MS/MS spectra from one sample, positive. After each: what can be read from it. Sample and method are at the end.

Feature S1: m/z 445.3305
Dominant (above 40% of base peak): 149.023 [C8H5O3+]
Intermediate (10-40%): 97.101 [C7H13+]; 139.148 [C10H19+]; 177.091 [C11H13O2+]; 341.018; 359.029
Minor (below 10%): 113.143; 167.032; 291.203; 293.758
-> Ion C28H45O4+, likely [M+H]+ of C28H44O4; structure open. Confidence 0.81. RT = 44.0 min.
Possible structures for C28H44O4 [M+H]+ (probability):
- CCCCCCC=CCCOC(=O)c1ccccc1C(=O)OCCCCCCCCCC (in silico), p=11%
- none of these, p=89%

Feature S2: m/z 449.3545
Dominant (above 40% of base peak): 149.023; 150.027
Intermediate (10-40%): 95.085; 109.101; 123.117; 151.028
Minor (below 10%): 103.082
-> Small ions: 123.117 C9H15+, 109.101 C8H13+, 95.085 C7H11+. RT = 44.4 min

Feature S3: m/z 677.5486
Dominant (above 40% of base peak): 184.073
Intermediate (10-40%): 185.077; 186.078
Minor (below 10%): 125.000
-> Reads as inorganic or metal-containing ion. A better scan would help confirm this. Confidence 0.78. RT = 44.7 min

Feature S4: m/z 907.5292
Dominant (above 40% of base peak): 647.597 [C42H79O4+]
Intermediate (10-40%): 283.000; 625.609
Minor (below 10%): 648.664; 665.636
-> A weak lead: PI 38:5, C47H81O13P, [M+Na]+. This ion alone may not settle the call. Confidence 0.65. RT = 45.0 min

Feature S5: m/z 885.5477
Dominant (above 40% of base peak): 369.278 [C25H37O2+]; 625.519
Intermediate (10-40%): 107.074; 153.998; 184.074 [C9H12O4+•]; 266.035 [C12H11O5P+•]; 269.225 [C20H29+]; 313.252 [C22H33O+]; 339.289 [C21H39O3+]; 377.867; 387.280; 399.760; 731.548 [C44H75O8+ (C3H7O5P lost)]
Minor (below 10%): 361.033
-> Ion C47H82O13P+, likely [M+H]+ of C47H81O13P; structure open. Likely class: Glycerophospholipids. Confidence 0.75. RT = 45.0 min

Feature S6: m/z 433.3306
Dominant (above 40% of base peak): 149.023 [C8H5O3+]
Intermediate (10-40%): 98.984
Minor (below 10%): 167.035; 208.953; 210.951
-> Tentative composition C27H45O4+. Confidence 0.58. RT = 45.2 min.
Possible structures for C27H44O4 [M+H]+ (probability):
- 2-O-decyl 1-O-nonyl benzene-1,2-dicarboxylate, CCCCCCCCCCOC(=O)c1ccccc1C(=O)OCCCCCCCCC, p=16%
- none of these, p=84%

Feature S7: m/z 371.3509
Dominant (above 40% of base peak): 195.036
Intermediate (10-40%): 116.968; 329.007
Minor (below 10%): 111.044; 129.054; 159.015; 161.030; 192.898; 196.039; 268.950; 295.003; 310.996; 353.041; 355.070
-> Tentative composition C23H47O3+. This ion alone may not settle the call. Much of the strong signal is not assigned to this ion. RT = 45.4 min

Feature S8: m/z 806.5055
Dominant (above 40% of base peak): 152.007 [C3H3N3NaO3+]; 219.174 [C15H23O+]; 241.157 [C15H22NaO+]; 370.174 [C18H25N3NaO4+]; 806.508 [precursor]
Intermediate (10-40%): 588.341
Minor (below 10%): 164.007; 184.074; 203.143; 220.178; 270.183; 371.177; 382.174; 589.344
-> Tentatively CC(C)Cc1cc(Cn2c(=O)n(Cc3cc(CC(C)C)c(O)c(C(C)(C)C)c3)c(=O)n(Cc3cc(CC(C)C)c(O)c(C(C)(C)C)c3)c2=O)cc(C(C)(C)C)c1O or a related isomer (C48H69N3O6, [M+Na]+). Likely class: Benzene and substituted derivatives. Confidence 0.51. RT = 45.6 min.
Possible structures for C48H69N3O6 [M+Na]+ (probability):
- Irganox 3114, CC(C)(C)c1cc(Cn2c(=O)n(Cc3cc(C(C)(C)C)c(O)c(C(C)(C)C)c3)c(=O)n(Cc3cc(C(C)(C)C)c(O)c(C(C)(C)C)c3)c2=O)cc(C(C)(C)C)c1O, p=30%
- CC(C)Cc1cc(Cn2c(=O)n(Cc3cc(CC(C)C)c(O)c(C(C)(C)C)c3)c(=O)n(Cc3cc(CC(C)C)c(O)c(C(C)(C)C)c3)c2=O)cc(C(C)(C)C)c1O, p=3%
- none of these, p=67%

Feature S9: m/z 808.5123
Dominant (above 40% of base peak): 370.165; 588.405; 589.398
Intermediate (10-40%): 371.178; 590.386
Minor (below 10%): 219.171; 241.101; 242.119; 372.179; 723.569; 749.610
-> Tentative composition C48H69N3NaO6+. The selected precursor is its M+2 isotope peak. Confidence 0.51. RT = 45.7 min

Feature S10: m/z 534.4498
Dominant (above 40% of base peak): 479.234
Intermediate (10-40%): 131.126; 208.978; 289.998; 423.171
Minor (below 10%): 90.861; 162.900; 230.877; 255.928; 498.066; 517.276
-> Tentative composition C33H60NO4+. A better scan would help confirm this. Much of the strong signal is not assigned to this ion. RT = 46.1 min

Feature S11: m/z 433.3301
Dominant (above 40% of base peak): 98.984; 149.023 [C8H5O3+]
Minor (below 10%): 95.085 [C7H11+]; 109.101 [C8H13+]; 123.117 [C9H15+]; 135.117; 149.060; 202.068; 208.952; 210.950; 228.798; 313.275; 381.917; 420.213
-> Tentative composition C27H45O4+. Confidence 0.58. RT = 46.3 min.
Possible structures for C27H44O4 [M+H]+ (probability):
- 2-O-decyl 1-O-nonyl benzene-1,2-dicarboxylate, CCCCCCCCCCOC(=O)c1ccccc1C(=O)OCCCCCCCCC, p=16%
- none of these, p=84%

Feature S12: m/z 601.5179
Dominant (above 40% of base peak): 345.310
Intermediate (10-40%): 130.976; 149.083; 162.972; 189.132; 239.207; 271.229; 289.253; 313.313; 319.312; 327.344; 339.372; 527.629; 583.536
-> Tentative composition C39H69O4+. Much of the strong signal is not assigned to this ion. RT = 46.5 min

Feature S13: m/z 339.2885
Dominant (above 40% of base peak): 339.289 [precursor]
Intermediate (10-40%): 95.085 [C7H11+]; 97.101 [C7H13+]; 109.101 [C8H13+]; 121.101 [C9H13+]; 135.117 [C10H15+]
Minor (below 10%): 93.070 [C7H9+]; 107.085 [C8H11+]; 111.117 [C8H15+]; 123.117 [C9H15+]; 149.133 [C11H17+ (C10H22O3 lost)]; 163.148 [C12H19+ (C9H20O3 lost)]; 247.242 [C18H31+ (C3H8O3 lost)]; 265.252 [C18H33O+ (C3H6O2 lost)]
-> Ion C21H39O3+, likely [M+H-H2O]+ of C21H40O4; structure open. Confidence 0.84. RT = 46.7 min

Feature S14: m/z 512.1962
Dominant (above 40% of base peak): 138.055 [C7H8NO2+]; 204.087 [C8H14NO5+]
Intermediate (10-40%): 168.065 [C8H10NO3+]; 186.076 [C8H12NO4+]
Minor (below 10%): 98.060; 126.055 [C6H8NO2+]; 144.065 [C6H10NO3+]; 366.139 [C14H24NO10+ (C6H10O4 lost)]
-> Tentatively globo-H, CC(=O)NC1C(O)OC(CO)C(O)C1OC1OC(CO)C(O)C(O)C1OC1OC(C)C(O)C(O)C1O or a related isomer (C20H35NO15, [M+H-H2O]+). Likely class: Organooxygen compounds. Confidence 0.52. RT = 46.9 min.
Possible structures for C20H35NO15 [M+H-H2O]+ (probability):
- globo-H, CC(=O)NC1C(O)OC(CO)C(O)C1OC1OC(CO)C(O)C(O)C1OC1OC(C)C(O)C(O)C1O, p=31%
- Glycan Le-X Trisaccharide, CC(=O)NC1C(O)OC(CO)C(OC2OC(CO)C(O)C(O)C2O)C1OC1OC(C)C(O)C(O)C1O, p=8%
- Glycan Le-A Trisaccharide, CC(=O)NC1C(O)OC(CO)C(OC2OC(C)C(O)C(O)C2O)C1OC1OC(CO)C(O)C(O)C1O, p=6%
- none of these, p=55%

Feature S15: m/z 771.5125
Dominant (above 40% of base peak): 120.966; 313.274 [C19H37O3+]; 339.289 [C21H39O3+]
Intermediate (10-40%): 184.073 [C9H12O4+•]; 195.003 [C3H9NaO6P+]; 433.232 [C19H39NaO7P+]; 459.248 [C21H41NaO7P+]
Minor (below 10%): 95.085 [C7H11+]; 97.101 [C7H13+]; 109.101 [C8H13+]; 257.247 [C16H33O2+]; 311.258 [C19H35O3+]; 341.304 [C21H41O3+]; 361.271 [C21H38NaO3+]
-> Tentative composition C40H77NaO10P+. RT = 47.2 min

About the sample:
Organism: Homo sapiens
Acquired on: LTQ Orbitrap Velos
Method: lipidomics, positive mode
Material: Calu-3 2B4 cells
Time: 3 hours
Treatment: icMERS-CoV infection
Dataset: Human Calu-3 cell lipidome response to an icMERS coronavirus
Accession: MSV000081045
